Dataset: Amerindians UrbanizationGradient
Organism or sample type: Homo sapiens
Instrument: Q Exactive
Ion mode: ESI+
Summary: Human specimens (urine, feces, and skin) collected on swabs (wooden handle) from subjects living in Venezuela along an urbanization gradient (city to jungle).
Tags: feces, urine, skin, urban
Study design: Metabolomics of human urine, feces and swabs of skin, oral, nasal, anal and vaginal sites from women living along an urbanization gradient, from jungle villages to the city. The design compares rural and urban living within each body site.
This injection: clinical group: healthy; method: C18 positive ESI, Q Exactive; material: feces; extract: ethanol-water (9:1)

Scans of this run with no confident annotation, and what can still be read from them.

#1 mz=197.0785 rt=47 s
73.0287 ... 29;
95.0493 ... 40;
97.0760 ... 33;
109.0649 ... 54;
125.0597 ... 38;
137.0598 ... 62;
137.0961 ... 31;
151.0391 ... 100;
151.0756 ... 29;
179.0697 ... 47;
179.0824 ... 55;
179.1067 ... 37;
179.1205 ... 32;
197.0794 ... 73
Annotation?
Ion formula probably C8H14NaO4+. The call may need more than this one scan.

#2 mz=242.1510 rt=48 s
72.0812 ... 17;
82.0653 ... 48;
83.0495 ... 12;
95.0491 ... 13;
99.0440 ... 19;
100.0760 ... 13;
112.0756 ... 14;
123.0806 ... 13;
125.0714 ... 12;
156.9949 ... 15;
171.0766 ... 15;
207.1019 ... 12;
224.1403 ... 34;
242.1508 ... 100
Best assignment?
Losses from the precursor: H2O to 224.1403. By mass alone: 125.0714 C6H9N2O+, 83.0495 C5H7O+, 82.0653 C5H8N+, 72.0812 C4H10N+. Ranked ion formulas (unconfirmed): C11H20N3O3+, score 0.12.

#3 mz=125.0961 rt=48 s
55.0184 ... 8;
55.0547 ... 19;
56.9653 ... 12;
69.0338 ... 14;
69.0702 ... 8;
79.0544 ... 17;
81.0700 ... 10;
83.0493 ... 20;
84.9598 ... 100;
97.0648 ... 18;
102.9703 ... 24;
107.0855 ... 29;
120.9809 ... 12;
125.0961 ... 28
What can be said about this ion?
Ion C8H13O+, likely [M+H]+ of C8H12O; structure open.

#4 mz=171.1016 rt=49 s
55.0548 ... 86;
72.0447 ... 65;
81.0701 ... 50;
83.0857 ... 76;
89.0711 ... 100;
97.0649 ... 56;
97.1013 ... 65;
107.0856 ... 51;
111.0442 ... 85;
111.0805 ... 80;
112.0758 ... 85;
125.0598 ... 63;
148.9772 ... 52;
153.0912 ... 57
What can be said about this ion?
Ion C9H15O3+, likely [M+H]+ of C9H14O3; structure open. Confidence 0.85.
Possible structures for C9H14O3 [M+H]+ (probability): 4-hydroxybut-2-enyl 2-methylbut-2-enoate, CC=C(C)C(=O)OCC=CCO 13%; none of these 87%
Peaks: 55.0548 C4H7+; 81.0701 C6H9+ (C3H6O3 lost); 83.0857 C6H11+ (C3H4O3 lost); 97.0649 C6H9O+ (C3H6O2 lost); 97.1013 C7H13+ (C2H2O3 lost); 107.0856 C8H11+ (CH2O2 + H2O lost); 111.0442 C6H7O2+ (C3H8O lost); 111.0805 C7H11O+ (C2H4O2 lost); 125.0598 C7H9O2+ (C2H6O lost); 153.0912 C9H13O2+ (H2O lost)

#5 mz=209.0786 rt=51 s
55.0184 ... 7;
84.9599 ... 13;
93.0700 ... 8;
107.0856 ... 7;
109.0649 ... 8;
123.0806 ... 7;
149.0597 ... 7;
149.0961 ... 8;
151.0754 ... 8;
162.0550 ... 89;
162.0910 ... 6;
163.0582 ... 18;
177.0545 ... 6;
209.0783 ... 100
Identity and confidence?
Ion formula C9H14NaO4+; adduct and structure open. Another ion of the same compound would help confirm this.

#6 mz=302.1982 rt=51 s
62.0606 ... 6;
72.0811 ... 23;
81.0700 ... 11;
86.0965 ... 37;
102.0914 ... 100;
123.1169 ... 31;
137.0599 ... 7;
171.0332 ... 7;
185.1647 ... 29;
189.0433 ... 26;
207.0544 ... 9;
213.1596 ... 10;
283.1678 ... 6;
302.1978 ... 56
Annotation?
Ion formula probably C15H28NO5+. Confidence 0.73.
Peaks: 62.0606 C2H8NO+; 72.0811 C4H10N+; 81.0700 C6H9+; 86.0965 C5H12N+; 102.0914 C5H12NO+; 123.1169 C9H15+; 137.0599 C8H9O2+; 302.1978 C15H28NO5+ (precursor)

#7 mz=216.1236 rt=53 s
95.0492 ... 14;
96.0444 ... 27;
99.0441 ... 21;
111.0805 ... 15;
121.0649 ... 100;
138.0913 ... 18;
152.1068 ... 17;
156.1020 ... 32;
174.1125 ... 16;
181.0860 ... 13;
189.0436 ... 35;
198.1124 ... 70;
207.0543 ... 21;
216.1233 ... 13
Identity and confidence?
Ion C10H18NO4+, likely [M+H]+ of C10H17NO4; structure open. Confidence 0.87.
Peaks: 95.0492 C6H7O+; 96.0444 C5H6NO+; 99.0441 C5H7O2+; 111.0805 C7H11O+; 121.0649 C8H9O+ (C2H9NO3 lost); 138.0913 C8H12NO+ (C2H6O3 lost); 152.1068 C9H14NO+ (CH2O2 + H2O lost); 156.1020 C8H14NO2+ (C2H4O2 lost); 174.1125 C8H16NO3+ (C2H2O lost); 181.0860 C10H13O3+ (H2O + NH3 lost); 198.1124 C10H16NO3+ (H2O lost); 216.1233 C10H18NO4+ (precursor)

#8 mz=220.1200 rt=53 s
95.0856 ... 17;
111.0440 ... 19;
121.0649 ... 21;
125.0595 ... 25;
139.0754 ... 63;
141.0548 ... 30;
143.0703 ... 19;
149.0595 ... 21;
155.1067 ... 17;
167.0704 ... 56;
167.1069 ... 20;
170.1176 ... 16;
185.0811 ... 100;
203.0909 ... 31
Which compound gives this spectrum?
By mass alone: 95.0856 C7H11+.

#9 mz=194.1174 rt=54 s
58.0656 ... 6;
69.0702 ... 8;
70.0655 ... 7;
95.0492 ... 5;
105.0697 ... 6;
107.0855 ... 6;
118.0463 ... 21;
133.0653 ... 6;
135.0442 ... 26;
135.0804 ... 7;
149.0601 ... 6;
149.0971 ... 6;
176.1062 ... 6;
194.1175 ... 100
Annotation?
Ion C11H16NO2+, likely [M+H]+ of C11H15NO2; structure open. Confidence 0.85.
Possible structures for C11H15NO2 [M+H]+ (probability): 3,4-Methylenedioxy-N-methylamphetamine (MDMA), CNC(C)Cc1ccc2c(c1)OCO2 20%; 1,3-Benzodioxolylbutanamine, CCC(N)Cc1ccc2c(c1)OCO2 3%; none of these 77%
Peaks: 58.0656 C3H8N+; 69.0702 C5H9+; 70.0655 C4H8N+; 95.0492 C6H7O+ (C5H9NO lost); 105.0697 C8H9+ (C3H7NO2 lost); 107.0855 C8H11+ (C3H5NO2 lost); 133.0653 C9H9O+ (C2H7NO lost); 135.0442 C8H7O2+ (C3H9N lost); 135.0804 C9H11O+ (C2H5NO lost); 149.0601 C9H9O2+ (C2H7N lost); 149.0971 C10H13O+ (CH3NO lost); 176.1062 C11H14NO+ (H2O lost); 194.1175 C11H16NO2+ (precursor)

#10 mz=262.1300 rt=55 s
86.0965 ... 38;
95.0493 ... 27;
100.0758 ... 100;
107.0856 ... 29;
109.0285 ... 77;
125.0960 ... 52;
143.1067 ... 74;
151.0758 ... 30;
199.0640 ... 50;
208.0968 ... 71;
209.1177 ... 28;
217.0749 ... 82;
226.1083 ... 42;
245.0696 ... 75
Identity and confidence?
Ion C11H20NO6+, likely [M+H]+ of C11H19NO6; structure open. A better scan would help confirm this. Confidence 0.71.
Peaks: 86.0965 C5H12N+; 95.0493 C6H7O+; 100.0758 C5H10NO+; 107.0856 C8H11+; 109.0285 C6H5O2+; 143.1067 C8H15O2+; 151.0758 C9H11O2+; 208.0968 C11H14NO3+ (3 H2O lost); 226.1083 C11H16NO4+ (2 H2O lost)

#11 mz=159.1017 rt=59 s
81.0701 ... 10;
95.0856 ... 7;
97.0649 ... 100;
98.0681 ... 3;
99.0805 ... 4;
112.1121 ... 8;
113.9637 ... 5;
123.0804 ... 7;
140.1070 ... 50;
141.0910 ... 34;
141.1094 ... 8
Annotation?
Ion C8H15O3+, likely [M+H]+ of C8H14O3; structure open. Confidence 0.90.
Peaks: 81.0701 C6H9+ (C2H6O3 lost); 95.0856 C7H11+ (CH2O2 + H2O lost); 97.0649 C6H9O+ (C2H6O2 lost); 123.0804 C8H11O+ (2 H2O lost); 141.0910 C8H13O2+ (H2O lost)

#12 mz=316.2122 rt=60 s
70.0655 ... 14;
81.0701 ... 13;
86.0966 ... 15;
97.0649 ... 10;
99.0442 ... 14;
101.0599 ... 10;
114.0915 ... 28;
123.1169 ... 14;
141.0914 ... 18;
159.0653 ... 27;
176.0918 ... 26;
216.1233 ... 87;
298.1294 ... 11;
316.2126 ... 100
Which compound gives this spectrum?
Ion C16H30NO5+, likely [M+H]+ of C16H29NO5; structure open. Confidence 0.78.
Possible structures for C16H29NO5 [M+H]+ (probability): COC(=O)CCC(=O)OCCN1C(C)(C)CC(O)CC1(C)C 39%; C=C(CC(=O)OC)OOCCN1C(C)(C)CC(O)CC1(C)C 16%; none of these 45%
Peaks: 70.0655 C4H8N+; 81.0701 C6H9+; 86.0966 C5H12N+; 97.0649 C6H9O+; 99.0442 C5H7O2+; 101.0599 C5H9O2+; 114.0915 C6H12NO+; 123.1169 C9H15+; 141.0914 C8H13O2+; 159.0653 C7H11O4+; 176.0918 C7H14NO4+; 216.1233 C10H18NO4+; 316.2126 C16H30NO5+ (precursor)

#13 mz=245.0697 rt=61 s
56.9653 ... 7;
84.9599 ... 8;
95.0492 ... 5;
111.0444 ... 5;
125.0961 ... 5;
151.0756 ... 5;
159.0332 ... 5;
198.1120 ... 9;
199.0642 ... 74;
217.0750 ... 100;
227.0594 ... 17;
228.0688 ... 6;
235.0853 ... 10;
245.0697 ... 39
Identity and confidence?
Losses from the precursor: H2O to 227.0594, CO to 217.0750, CH2O2 to 199.0642. Ranked ion formulas (unconfirmed): C8H13N4O3S+, score 0.76. If right, neutral C8H12N4O3S, [M+H]+. If C8H13N4O3S+: fragment formulas: 227.0594 C8H11N4O2S+, 217.0750 C7H13N4O2S+, 199.0642 C7H11N4OS+, 159.0332 C4H7N4OS+, 111.0444 C6H7O2+, 95.0492 C6H7O+.

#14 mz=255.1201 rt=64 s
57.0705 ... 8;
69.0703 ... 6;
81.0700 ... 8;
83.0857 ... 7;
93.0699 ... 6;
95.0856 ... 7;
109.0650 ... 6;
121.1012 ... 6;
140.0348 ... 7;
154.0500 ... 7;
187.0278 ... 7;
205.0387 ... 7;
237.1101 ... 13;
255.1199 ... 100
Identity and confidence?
Ion C11H20NaO5+, likely [M+Na]+ of C11H20O5; structure open. A better scan would help confirm this. Confidence 0.86.
Peaks: 57.0705 C4H9+; 69.0703 C5H9+; 81.0700 C6H9+; 83.0857 C6H11+; 93.0699 C7H9+; 95.0856 C7H11+; 109.0650 C7H9O+; 237.1101 C11H18NaO4+ (H2O lost); 255.1199 C11H20NaO5+ (precursor)

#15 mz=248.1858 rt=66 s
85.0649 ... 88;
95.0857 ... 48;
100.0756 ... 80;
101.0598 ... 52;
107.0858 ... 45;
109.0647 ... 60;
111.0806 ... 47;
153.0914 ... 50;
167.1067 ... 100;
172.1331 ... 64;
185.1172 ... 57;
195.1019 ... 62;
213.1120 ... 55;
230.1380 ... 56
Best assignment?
Ion formula probably C12H26NO4+. Confidence 0.53.
Peaks: 85.0649 C5H9O+; 95.0857 C7H11+; 101.0598 C5H9O2+; 107.0858 C8H11+; 109.0647 C7H9O+; 111.0806 C7H11O+; 153.0914 C9H13O2+ (C3H13NO2 lost); 167.1067 C10H15O2+ (C2H11NO2 lost); 172.1331 C9H18NO2+ (C3H8O2 lost); 185.1172 C10H17O3+ (C2H9NO lost)

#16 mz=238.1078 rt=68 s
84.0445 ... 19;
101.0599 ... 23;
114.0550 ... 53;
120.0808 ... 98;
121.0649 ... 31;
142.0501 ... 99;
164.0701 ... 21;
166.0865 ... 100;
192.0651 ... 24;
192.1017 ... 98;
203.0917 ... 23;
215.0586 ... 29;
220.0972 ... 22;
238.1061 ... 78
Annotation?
Tentatively N-lactoyl-phenylalanine, CC(O)C(=O)NC(Cc1ccccc1)C(=O)O or a related isomer (C12H15NO4, [M+H]+). Class: Carboxylic acids and derivatives. Confidence 0.56.
Possible structures for C12H15NO4 [M+H]+ (probability): N-lactoyl-phenylalanine, CC(O)C(=O)NC(Cc1ccccc1)C(=O)O 42%; 1-carboxyethylphenylalanine, CC(NC(Cc1ccccc1)C(=O)O)C(=O)O 4%; none of these 54%
Peaks: 84.0445 C4H6NO+; 101.0599 C5H9O2+; 114.0550 C5H8NO2+; 120.0808 C8H10N+; 121.0649 C8H9O+; 142.0501 C6H8NO3+ (C6H8O lost); 164.0701 C9H10NO2+ (C3H6O2 lost); 166.0865 C9H12NO2+ (C3H4O2 lost); 192.0651 C10H10NO3+ (C2H6O lost); 192.1017 C11H14NO2+ (CH2O2 lost); 220.0972 C12H14NO3+ (H2O lost); 238.1061 C12H16NO4+ (precursor)

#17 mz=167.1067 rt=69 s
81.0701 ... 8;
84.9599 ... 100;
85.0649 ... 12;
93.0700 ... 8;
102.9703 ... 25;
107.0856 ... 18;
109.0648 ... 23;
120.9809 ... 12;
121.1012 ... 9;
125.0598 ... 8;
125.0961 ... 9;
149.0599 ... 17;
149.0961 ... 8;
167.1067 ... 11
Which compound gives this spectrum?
Ion C10H15O2+, likely [M+H]+ of C10H14O2; structure open. Much of the strong signal is not assigned to this ion.

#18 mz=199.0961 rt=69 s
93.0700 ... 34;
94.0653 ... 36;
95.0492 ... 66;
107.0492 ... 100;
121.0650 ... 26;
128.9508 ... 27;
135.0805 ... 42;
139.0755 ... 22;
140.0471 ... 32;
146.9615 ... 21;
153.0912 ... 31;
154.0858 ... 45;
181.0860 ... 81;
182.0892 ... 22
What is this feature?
Ion C10H15O4+, likely [M+H]+ of C10H14O4; structure open. Confidence 0.90.
Peaks: 93.0700 C7H9+; 95.0492 C6H7O+; 107.0492 C7H7O+ (C3H8O3 lost); 121.0650 C8H9O+ (C2H6O3 lost); 135.0805 C9H11O+ (CH2O2 + H2O lost); 139.0755 C8H11O2+ (C2H4O2 lost); 140.0471 C7H8O3+•; 153.0912 C9H13O2+ (CH2O2 lost); 181.0860 C10H13O3+ (H2O lost)

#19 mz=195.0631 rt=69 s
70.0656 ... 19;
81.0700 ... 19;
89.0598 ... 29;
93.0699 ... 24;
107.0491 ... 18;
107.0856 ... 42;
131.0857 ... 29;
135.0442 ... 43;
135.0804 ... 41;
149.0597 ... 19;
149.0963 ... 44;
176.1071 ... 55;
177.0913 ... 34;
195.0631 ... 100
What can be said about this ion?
By mass alone: 93.0699 C7H9+, 89.0598 C4H9O2+, 81.0700 C6H9+. Often a marker: 89.0598 (polyethylene glycol unit); isomers are possible.

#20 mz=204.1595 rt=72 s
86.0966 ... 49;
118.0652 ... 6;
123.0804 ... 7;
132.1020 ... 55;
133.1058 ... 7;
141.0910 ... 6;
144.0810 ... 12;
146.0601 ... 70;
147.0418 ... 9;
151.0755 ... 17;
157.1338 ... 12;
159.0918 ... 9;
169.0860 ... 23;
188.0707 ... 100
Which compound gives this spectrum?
Ion formula C10H22NO3+; adduct and structure open. A better scan would help confirm this. Much of the strong signal is not assigned to this ion.

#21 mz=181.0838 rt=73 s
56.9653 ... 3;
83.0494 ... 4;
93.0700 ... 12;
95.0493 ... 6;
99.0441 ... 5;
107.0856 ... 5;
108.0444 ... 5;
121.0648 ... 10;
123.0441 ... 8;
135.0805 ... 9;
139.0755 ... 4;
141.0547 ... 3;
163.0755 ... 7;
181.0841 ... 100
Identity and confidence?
Ion formula probably C8H14NaO3+. The call may need more than this one scan.

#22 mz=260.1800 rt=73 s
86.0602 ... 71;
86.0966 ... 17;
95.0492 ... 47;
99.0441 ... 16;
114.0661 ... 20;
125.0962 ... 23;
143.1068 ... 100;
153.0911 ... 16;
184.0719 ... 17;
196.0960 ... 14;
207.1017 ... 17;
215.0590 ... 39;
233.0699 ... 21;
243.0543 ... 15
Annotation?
By mass alone: 86.0966 C5H12N+, 86.0602 C4H8NO+.

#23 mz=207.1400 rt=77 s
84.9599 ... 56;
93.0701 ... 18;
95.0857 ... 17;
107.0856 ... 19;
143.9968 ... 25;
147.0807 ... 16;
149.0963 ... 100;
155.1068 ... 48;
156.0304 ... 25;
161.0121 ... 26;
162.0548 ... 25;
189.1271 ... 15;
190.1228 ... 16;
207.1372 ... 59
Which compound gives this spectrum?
By mass alone: 107.0856 C8H11+, 95.0857 C7H11+, 93.0701 C7H9+.

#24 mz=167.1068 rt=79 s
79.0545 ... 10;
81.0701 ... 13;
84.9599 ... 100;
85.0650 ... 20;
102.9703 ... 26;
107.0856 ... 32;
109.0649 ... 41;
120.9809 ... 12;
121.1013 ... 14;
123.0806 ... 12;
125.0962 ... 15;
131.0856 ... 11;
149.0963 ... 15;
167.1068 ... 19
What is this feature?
Ion C10H15O2+, likely [M+H]+ of C10H14O2; structure open. Confidence 0.84.
Peaks: 79.0545 C6H7+ (C4H8O2 lost); 81.0701 C6H9+ (C4H6O2 lost); 85.0650 C5H9O+ (C5H6O lost); 107.0856 C8H11+ (C2H4O2 lost); 109.0649 C7H9O+ (C3H6O lost); 123.0806 C8H11O+ (C2H4O lost); 131.0856 C10H11+ (2 H2O lost); 149.0963 C10H13O+ (H2O lost); 167.1068 C10H15O2+ (precursor)

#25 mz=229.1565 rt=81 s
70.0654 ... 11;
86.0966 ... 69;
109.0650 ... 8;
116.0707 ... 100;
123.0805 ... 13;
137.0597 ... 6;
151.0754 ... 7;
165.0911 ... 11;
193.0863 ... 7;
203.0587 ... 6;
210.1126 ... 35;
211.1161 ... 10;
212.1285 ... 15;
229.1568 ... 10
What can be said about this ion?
By mass alone: 116.0707 C5H10NO2+, 86.0966 C5H12N+, 70.0654 C4H8N+. Often a marker: 86.0966 (leucine or isoleucine immonium); isomers are possible.

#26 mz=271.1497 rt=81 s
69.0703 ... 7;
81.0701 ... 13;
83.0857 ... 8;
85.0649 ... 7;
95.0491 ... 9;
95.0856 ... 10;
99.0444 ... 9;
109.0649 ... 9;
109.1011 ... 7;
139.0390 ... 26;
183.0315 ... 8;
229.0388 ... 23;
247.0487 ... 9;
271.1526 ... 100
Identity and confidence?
Ion C12H24NaO5+, likely [M+Na]+ of C12H24O5; structure open. Confidence 0.76.
Peaks: 69.0703 C5H9+; 81.0701 C6H9+; 83.0857 C6H11+; 85.0649 C5H9O+; 95.0491 C6H7O+; 95.0856 C7H11+; 99.0444 C5H7O2+; 109.0649 C7H9O+; 109.1011 C8H13+; 271.1526 C12H24NaO5+ (precursor)

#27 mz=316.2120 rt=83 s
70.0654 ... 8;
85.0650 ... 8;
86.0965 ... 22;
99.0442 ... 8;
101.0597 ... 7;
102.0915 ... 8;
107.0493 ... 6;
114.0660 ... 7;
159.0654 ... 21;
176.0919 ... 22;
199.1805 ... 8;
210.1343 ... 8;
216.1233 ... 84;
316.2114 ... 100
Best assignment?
Tentatively COC(=O)CCC(=O)OCCN1C(C)(C)CC(O)CC1(C)C (C16H29NO5, [M+H]+). Confidence 0.55.
Possible structures for C16H29NO5 [M+H]+ (probability): COC(=O)CCC(=O)OCCN1C(C)(C)CC(O)CC1(C)C 55%; C=C(CC(=O)OC)OOCCN1C(C)(C)CC(O)CC1(C)C 4%; none of these 41%
Peaks: 70.0654 C4H8N+; 85.0650 C5H9O+; 86.0965 C5H12N+; 99.0442 C5H7O2+; 101.0597 C5H9O2+; 102.0915 C5H12NO+; 107.0493 C7H7O+; 159.0654 C7H11O4+; 176.0919 C7H14NO4+; 210.1343 C8H20NO5+; 216.1233 C10H18NO4+; 316.2114 C16H30NO5+ (precursor)

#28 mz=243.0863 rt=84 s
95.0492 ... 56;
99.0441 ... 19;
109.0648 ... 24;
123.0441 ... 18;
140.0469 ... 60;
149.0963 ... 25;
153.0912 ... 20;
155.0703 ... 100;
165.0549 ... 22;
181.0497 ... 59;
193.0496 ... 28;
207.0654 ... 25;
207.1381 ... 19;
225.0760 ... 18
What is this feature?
Tentatively 2,3-dihydroxy-1-(4-hydroxy-3,5-dimethoxyphenyl)propan-1-one, COc1cc(C(=O)C(O)CO)cc(OC)c1O (C11H14O6, [M+H]+). Confidence 0.60.
Possible structures for C11H14O6 [M+H]+ (probability): 2,3-dihydroxy-1-(4-hydroxy-3,5-dimethoxyphenyl)propan-1-one, COc1cc(C(=O)C(O)CO)cc(OC)c1O 60%; methyl 2-hydroxy-2-(4-hydroxy-3,5-dimethoxyphenyl)acetate, COC(=O)C(O)c1cc(OC)c(O)c(OC)c1 3%; none of these 37%
Peaks: 95.0492 C6H7O+; 99.0441 C5H7O2+; 109.0648 C7H9O+; 123.0441 C7H7O2+; 140.0469 C7H8O3+•; 153.0912 C9H13O2+ (C2H2O4 lost); 155.0703 C8H11O3+ (C3H4O3 lost); 165.0549 C9H9O3+ (C2H6O3 lost); 181.0497 C9H9O4+ (C2H6O2 lost); 193.0496 C10H9O4+ (CH6O2 lost); 207.0654 C11H11O4+ (2 H2O lost); 225.0760 C11H13O5+ (H2O lost)

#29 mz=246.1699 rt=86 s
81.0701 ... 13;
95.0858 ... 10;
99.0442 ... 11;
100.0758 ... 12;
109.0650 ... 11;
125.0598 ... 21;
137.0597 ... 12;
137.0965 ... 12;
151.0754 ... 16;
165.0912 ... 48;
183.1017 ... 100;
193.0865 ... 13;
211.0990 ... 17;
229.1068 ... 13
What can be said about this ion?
Ion formula probably C12H24NO4+. Confidence 0.88.
Peaks: 81.0701 C6H9+; 95.0858 C7H11+; 99.0442 C5H7O2+; 109.0650 C7H9O+; 125.0598 C7H9O2+; 137.0965 C9H13O+; 151.0754 C9H11O2+ (C3H13NO2 lost); 165.0912 C10H13O2+ (C2H11NO2 lost); 183.1017 C10H15O3+ (C2H9NO lost)
